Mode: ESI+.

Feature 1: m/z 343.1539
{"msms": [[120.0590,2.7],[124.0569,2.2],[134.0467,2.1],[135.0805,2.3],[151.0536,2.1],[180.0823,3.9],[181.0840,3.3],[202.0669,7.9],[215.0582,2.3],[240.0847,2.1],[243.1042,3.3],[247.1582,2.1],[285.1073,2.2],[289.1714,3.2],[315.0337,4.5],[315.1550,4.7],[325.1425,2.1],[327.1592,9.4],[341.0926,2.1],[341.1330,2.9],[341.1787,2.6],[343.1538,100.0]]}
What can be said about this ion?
Losses from the precursor: H2O to 325.1425. Small ions: 135.0805 C9H11O+. RT 3.4 min.

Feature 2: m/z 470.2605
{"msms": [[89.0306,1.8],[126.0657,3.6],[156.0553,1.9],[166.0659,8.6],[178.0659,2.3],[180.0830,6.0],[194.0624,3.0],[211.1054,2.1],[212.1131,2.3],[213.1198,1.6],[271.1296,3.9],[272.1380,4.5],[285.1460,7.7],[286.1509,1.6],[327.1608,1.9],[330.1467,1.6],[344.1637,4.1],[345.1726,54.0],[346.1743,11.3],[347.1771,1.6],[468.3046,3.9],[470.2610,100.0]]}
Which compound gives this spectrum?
Small ions: 166.0659 C12H8N+, 126.0657 C5H8N3O+. RT 3.4 min.

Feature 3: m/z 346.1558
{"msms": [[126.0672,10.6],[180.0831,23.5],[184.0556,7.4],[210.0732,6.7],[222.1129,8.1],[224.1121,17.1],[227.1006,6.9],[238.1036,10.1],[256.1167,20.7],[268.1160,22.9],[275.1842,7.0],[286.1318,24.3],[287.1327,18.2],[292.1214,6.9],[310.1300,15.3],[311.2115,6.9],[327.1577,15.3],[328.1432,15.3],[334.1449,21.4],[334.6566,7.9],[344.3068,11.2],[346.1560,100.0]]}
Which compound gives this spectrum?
Losses from the precursor: H2O to 328.1432, 3 H2O to 292.1214, C2H4O2 to 286.1318. RT 3.4 min.

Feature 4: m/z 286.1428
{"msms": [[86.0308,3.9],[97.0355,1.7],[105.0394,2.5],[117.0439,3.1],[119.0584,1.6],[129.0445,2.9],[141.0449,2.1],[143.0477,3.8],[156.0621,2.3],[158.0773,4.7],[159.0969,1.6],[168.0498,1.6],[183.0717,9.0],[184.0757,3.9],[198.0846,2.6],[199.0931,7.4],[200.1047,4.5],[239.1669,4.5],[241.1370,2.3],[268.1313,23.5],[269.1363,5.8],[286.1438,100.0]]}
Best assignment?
Losses from the precursor: H2O to 268.1313. RT 3.4 min.

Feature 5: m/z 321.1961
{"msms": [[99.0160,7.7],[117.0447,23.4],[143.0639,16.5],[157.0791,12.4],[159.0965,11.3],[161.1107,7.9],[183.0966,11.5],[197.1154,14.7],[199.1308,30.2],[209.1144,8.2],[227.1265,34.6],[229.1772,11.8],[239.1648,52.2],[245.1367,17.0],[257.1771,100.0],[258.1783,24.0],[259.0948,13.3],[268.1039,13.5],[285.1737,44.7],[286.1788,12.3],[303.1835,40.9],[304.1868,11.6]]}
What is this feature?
Losses from the precursor: H2O to 303.1835, 2 H2O to 285.1737. Small ions: 117.0447 C7H5N2+. RT 3.6 min.

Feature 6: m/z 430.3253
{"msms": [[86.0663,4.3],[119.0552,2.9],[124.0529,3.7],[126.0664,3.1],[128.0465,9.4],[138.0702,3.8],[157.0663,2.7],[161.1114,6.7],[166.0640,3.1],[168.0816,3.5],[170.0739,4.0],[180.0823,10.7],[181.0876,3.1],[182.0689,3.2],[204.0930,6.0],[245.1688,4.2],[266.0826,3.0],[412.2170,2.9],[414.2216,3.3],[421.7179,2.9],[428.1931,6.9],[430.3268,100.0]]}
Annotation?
Small ions: 168.0816 C12H10N+. RT 3.7 min.

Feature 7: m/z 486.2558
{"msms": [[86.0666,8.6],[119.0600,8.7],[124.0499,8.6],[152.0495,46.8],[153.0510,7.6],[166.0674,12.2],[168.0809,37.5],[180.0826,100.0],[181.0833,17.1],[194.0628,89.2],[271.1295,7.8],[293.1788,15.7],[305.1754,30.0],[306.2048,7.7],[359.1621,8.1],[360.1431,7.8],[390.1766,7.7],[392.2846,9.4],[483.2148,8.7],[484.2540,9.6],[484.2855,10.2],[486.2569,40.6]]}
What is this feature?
Small ions: 124.0499 C5H6N3O+, 119.0600 C7H7N2+. RT 3.8 min.

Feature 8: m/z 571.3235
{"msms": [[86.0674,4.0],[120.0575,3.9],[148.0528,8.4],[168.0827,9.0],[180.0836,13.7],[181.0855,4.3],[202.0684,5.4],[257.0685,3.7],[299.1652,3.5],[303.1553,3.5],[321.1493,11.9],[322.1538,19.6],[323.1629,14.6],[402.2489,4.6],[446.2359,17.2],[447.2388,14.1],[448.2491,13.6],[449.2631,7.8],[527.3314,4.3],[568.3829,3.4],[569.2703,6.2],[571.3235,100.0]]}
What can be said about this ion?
Losses from the precursor: CO2 to 527.3314. RT 4.0 min.

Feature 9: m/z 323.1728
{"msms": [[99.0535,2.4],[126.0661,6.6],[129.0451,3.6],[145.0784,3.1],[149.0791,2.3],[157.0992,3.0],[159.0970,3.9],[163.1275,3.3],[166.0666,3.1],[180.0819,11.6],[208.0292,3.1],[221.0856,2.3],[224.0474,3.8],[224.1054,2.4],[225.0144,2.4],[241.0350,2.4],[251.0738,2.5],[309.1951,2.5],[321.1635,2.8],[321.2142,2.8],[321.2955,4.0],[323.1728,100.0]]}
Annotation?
Small ions: 129.0451 C8H5N2+, 126.0661 C5H8N3O+. RT 4.2 min.

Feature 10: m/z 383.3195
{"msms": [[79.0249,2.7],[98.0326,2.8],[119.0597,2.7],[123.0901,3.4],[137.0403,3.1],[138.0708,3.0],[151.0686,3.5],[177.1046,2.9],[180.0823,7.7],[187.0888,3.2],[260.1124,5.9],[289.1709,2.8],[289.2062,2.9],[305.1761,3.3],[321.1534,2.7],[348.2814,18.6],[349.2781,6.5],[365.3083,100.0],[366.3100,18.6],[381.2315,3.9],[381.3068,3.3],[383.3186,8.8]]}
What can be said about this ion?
Losses from the precursor: H2O to 365.3083, H2O + NH3 to 348.2814. RT 4.3 min.

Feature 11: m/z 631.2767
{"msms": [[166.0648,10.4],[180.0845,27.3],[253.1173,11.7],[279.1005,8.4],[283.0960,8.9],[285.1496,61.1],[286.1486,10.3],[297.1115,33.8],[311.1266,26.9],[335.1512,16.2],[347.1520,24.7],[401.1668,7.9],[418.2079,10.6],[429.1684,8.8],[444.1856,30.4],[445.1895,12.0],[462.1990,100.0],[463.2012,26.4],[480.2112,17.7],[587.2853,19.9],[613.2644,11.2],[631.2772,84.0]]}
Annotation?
Losses from the precursor: H2O to 613.2644, CO2 to 587.2853. RT 4.4 min.

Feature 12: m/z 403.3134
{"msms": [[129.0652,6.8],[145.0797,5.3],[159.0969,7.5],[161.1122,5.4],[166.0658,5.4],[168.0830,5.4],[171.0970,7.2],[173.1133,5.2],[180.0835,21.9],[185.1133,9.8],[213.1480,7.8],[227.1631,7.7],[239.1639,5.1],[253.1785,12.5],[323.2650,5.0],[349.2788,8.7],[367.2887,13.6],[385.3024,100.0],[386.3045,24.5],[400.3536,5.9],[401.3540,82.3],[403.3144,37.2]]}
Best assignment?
Losses from the precursor: H2O to 385.3024. Small ions: 129.0652 C5H9N2O2+. RT 4.5 min.

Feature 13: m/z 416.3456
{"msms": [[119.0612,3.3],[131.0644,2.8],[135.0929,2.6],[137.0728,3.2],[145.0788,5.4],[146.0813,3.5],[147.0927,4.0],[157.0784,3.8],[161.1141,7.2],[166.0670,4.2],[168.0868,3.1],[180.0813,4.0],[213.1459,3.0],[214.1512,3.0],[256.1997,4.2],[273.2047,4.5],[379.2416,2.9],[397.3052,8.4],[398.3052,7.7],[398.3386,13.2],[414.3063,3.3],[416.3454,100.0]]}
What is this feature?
Small ions: 146.0813 C6H12NO3+. RT 4.5 min.

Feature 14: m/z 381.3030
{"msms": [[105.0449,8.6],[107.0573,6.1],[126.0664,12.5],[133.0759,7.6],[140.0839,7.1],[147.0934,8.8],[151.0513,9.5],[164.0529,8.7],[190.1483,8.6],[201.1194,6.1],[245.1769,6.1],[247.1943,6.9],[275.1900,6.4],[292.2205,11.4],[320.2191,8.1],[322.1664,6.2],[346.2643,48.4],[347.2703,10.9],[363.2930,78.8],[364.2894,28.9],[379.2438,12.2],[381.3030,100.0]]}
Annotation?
Losses from the precursor: H2O + NH3 to 346.2643. Small ions: 133.0759 C8H9N2+, 105.0449 C6H5N2+. RT 4.5 min.

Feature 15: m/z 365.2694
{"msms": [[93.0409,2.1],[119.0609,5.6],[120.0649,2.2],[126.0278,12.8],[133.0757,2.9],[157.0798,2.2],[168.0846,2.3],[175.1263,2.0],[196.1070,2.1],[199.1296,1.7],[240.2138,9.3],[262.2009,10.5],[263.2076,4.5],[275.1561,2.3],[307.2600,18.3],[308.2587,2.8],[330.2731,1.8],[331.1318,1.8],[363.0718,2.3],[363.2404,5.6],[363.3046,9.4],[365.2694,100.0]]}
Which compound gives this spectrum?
Small ions: 133.0757 C8H9N2+, 119.0609 C7H7N2+. RT 4.6 min.

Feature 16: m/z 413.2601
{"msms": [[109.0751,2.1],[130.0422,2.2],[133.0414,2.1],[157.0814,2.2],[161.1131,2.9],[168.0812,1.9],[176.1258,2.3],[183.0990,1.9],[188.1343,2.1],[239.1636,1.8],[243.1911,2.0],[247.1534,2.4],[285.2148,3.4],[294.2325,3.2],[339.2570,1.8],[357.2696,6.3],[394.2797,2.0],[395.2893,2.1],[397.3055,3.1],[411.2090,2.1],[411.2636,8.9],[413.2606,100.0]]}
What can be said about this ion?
Losses from the precursor: C2H2O3 to 339.2570. RT 4.8 min.

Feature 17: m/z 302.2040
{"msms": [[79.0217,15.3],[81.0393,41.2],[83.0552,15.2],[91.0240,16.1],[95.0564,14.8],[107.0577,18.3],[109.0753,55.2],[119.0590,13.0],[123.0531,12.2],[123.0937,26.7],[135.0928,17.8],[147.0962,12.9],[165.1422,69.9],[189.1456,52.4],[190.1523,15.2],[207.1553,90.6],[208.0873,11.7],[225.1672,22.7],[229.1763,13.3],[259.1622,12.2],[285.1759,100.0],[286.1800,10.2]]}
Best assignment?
Losses from the precursor: NH3 to 285.1759. RT 4.8 min.

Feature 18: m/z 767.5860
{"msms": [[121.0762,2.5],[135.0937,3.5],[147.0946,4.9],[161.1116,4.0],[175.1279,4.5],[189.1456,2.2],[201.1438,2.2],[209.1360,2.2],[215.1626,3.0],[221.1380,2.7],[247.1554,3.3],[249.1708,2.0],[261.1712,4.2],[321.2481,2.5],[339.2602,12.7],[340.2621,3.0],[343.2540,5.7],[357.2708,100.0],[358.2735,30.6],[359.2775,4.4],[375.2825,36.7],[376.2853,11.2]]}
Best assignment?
Ion formula probably C48H79O7+. This ion alone may not settle the call. Some main peaks are unassigned, so the spectrum may be mixed. RT 4.9 min.

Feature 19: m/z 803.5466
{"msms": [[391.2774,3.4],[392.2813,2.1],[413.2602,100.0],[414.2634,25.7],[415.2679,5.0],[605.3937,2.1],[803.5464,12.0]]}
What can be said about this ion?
Ion formula probably C48H76NaO8+. This spectrum alone may not be enough to confirm it. Some main peaks are unassigned, so the spectrum may be mixed. RT 4.9 min.

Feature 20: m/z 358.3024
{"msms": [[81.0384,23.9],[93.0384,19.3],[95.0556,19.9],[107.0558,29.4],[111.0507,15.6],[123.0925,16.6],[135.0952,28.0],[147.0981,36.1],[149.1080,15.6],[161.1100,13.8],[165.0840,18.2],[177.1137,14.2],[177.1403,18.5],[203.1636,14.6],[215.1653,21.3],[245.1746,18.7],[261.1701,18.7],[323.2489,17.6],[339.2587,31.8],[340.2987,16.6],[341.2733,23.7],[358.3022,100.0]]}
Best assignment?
Losses from the precursor: NH3 to 341.2733. Small ions: 123.0925 C7H11N2+. RT 5.6 min.

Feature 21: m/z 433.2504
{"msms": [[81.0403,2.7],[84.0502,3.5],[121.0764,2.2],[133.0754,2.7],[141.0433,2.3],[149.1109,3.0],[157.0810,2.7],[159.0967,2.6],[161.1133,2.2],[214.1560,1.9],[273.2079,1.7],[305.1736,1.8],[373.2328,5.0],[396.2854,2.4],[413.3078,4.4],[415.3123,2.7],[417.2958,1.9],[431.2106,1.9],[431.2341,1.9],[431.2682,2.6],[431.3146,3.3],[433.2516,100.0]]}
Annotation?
Small ions: 133.0754 C8H9N2+, 121.0764 C7H9N2+. RT 5.6 min.

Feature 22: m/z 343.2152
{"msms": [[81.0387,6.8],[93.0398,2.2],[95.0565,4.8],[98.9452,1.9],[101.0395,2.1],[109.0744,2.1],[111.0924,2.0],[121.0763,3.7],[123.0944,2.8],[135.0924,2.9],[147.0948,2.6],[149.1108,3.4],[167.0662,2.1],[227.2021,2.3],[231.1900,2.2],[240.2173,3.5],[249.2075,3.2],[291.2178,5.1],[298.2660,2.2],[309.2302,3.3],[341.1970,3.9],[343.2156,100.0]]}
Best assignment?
Small ions: 121.0763 C7H9N2+, 111.0924 C6H11N2+, 101.0395 C8H5+. RT 5.6 min.

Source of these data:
Species: Homo sapiens
Instrument: maXis
Material: feces on swab
Treatment: storage in 95% ethanol
Study: 20200205 FecalKit LCMS Evaluation
Accession: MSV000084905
